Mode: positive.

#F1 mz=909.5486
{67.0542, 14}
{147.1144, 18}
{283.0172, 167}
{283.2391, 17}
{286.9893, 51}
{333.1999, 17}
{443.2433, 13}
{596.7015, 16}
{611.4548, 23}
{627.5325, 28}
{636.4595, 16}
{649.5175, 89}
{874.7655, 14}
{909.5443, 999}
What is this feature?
Likely the lipid PI 38:4 (C47H83O13P, [M+Na]+). (p = 0.74).

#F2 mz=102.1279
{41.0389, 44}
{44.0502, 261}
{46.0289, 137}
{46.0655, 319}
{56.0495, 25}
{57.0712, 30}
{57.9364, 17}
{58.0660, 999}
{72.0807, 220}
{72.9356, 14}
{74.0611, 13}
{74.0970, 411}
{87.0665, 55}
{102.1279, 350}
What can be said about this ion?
Losses from the precursor: C2H4 to 74.0970, C4H8 to 46.0655. [M+H]+ of C6H15N, probably Triethylamine, CCN(CC)CC. Class: Organonitrogen compounds. (p = 0.80).
Candidates for C6H15N [M+H]+, with the chance of each: Triethylamine, CCN(CC)CC, p=0.80 | other, p=0.20

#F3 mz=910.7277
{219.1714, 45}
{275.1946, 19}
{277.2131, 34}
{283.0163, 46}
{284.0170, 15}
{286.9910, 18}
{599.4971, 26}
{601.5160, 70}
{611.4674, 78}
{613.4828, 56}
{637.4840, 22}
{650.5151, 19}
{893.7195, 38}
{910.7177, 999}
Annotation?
Formula: undetermined. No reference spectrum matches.

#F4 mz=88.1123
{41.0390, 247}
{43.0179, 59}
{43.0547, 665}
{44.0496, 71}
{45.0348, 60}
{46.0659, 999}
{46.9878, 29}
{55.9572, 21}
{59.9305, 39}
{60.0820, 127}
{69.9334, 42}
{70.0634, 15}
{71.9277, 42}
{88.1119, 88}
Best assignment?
Losses from the precursor: C2H4 to 60.0820, C3H6 to 46.0659, C2H7N to 43.0547. C5H14N+; most likely C5H13N as [M+H]+. No structure assigned. Class: Organonitrogen compounds. (p = 0.89).
Candidates for C5H13N [M+H]+, with the chance of each: N-ethylpropan-1-amine, CCCNCC, p=0.16 | N,N-dimethylpropan-1-amine, CCCN(C)C, p=0.08 | N-ethylpropan-2-amine, CCNC(C)C, p=0.04 | methanidyl-methyl-propan-2-ylazanium, [CH2-][NH+](C)C(C)C, p=0.03 | other, p=0.69

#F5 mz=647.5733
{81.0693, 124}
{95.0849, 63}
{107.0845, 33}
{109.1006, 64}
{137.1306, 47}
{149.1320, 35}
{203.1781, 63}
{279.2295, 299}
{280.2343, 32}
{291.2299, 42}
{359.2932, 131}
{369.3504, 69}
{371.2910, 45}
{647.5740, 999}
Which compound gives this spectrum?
Tentative composition C45H75O2+. Class: Steroids and steroid derivatives. (p = 0.71).

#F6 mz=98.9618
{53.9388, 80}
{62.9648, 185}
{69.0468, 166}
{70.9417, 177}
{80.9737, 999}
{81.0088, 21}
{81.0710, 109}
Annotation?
Reads as inorganic or metal-containing ion. (p = 0.80).

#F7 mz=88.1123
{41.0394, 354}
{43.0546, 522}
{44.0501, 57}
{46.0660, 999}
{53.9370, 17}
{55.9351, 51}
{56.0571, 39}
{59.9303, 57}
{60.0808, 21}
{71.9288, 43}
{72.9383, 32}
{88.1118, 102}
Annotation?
Losses from the precursor: C3H6 to 46.0660, C2H7N to 43.0546. C5H14N+; most likely C5H13N as [M+H]+. No structure assigned. Class: Organonitrogen compounds. (p = 0.89).
Candidates for C5H13N [M+H]+, with the chance of each: N-ethylpropan-1-amine, CCCNCC, p=0.16 | N,N-dimethylpropan-1-amine, CCCN(C)C, p=0.08 | N-ethylpropan-2-amine, CCNC(C)C, p=0.04 | methanidyl-methyl-propan-2-ylazanium, [CH2-][NH+](C)C(C)C, p=0.03 | other, p=0.69

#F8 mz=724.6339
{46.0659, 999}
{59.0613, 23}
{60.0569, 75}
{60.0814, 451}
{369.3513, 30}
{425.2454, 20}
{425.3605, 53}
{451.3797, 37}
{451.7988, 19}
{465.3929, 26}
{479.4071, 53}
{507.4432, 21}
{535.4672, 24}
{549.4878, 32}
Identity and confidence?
Fragments with one fitting formula: 60.0814 C3H10N+, 46.0659 C2H8N+. Formula: undetermined. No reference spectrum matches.

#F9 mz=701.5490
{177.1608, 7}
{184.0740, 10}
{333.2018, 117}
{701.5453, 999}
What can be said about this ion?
C45H74NaO4+; most likely C45H74O4 as [M+Na]+. No structure assigned. A better scan would help confirm this. (p = 0.74).

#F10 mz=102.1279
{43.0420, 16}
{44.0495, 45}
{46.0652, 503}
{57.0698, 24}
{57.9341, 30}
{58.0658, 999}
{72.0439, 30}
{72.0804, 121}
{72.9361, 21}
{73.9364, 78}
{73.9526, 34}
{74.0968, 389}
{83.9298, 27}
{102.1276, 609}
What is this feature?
Losses from the precursor: C2H4 to 74.0968, C4H8 to 46.0652. Fragments: 74.0968 C4H12N+, 72.0804 C4H10N+, 58.0658 C3H8N+, 46.0652 C2H8N+, 44.0495 C2H6N+. [M+H]+ of C6H15N, probably Triethylamine, CCN(CC)CC. Class: Organonitrogen compounds. (p = 0.80).
Candidates for C6H15N [M+H]+, with the chance of each: Triethylamine, CCN(CC)CC, p=0.80 | other, p=0.20

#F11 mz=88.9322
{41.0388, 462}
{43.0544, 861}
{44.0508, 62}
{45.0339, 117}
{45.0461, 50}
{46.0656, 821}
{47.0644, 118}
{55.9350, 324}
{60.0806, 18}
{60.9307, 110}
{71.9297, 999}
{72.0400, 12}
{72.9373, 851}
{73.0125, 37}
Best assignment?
Probably not a sample metabolite as such: iron adduct ion, FeHO2+. (p = 0.97).

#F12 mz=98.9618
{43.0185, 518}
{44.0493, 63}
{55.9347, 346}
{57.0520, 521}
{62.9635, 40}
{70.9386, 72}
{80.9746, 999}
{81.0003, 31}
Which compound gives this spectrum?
Formula: undetermined. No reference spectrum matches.

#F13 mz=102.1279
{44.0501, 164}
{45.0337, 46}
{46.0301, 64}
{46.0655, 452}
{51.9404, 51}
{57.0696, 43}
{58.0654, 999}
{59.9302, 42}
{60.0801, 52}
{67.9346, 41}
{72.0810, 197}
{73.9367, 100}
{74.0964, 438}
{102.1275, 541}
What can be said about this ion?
Losses from the precursor: C2H4 to 74.0964, C4H8 to 46.0655. [M+H]+ of C6H15N, probably Triethylamine, CCN(CC)CC. Class: Organonitrogen compounds. (p = 0.80).
Candidates for C6H15N [M+H]+, with the chance of each: Triethylamine, CCN(CC)CC, p=0.80 | other, p=0.20

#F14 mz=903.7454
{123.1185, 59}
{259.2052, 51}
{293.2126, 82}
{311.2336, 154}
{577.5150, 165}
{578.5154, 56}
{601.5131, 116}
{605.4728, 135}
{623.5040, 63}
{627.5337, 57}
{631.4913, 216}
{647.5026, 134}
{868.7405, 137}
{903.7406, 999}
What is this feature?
Tentative composition C59H99O6+.

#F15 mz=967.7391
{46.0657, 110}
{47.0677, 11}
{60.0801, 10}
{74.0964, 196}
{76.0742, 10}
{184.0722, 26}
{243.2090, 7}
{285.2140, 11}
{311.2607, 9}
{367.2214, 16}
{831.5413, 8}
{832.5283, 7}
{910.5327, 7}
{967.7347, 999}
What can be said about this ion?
Fragments with one fitting formula: 74.0964 C4H12N+, 60.0801 C3H10N+, 46.0657 C2H8N+. Formula: undetermined. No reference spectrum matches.

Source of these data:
Organism: Homo sapiens
Mass spectrometer: 6545 Q-TOF LC/MS
Title: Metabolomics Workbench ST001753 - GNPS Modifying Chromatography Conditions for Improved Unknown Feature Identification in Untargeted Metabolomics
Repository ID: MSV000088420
